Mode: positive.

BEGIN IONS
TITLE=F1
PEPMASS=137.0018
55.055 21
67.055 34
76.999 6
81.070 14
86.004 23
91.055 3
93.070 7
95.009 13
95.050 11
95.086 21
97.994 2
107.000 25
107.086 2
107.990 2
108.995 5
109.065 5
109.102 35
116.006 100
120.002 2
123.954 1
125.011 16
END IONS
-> No confident formula. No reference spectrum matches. Retention 1.4 min.

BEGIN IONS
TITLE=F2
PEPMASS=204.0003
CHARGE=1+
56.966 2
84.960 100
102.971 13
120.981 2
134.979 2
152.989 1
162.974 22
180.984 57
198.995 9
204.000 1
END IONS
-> Reads as inorganic or metal-containing ion. Retention 1.4 min.

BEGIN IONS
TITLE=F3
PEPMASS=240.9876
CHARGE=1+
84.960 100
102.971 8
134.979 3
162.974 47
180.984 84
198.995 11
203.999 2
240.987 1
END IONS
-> Reads as inorganic or metal-containing ion. Retention 1.5 min.

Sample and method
Sample origin: Pycnocoma chevalieri
MS platform: Q Exactive
Preparation in this study: Leaves extracted with 100% ethyl acetate, C18 solid phase extraction, reverse phase C18 LC-MS on Q Exactive, positive electrospray ionization.
Study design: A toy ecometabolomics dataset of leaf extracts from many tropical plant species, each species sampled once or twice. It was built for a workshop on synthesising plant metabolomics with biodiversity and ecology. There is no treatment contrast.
Material: leaves
Extract: ethyl acetate (100%)
Method: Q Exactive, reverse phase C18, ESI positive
Data set: sdiv ecometabolomics toydataset
Repository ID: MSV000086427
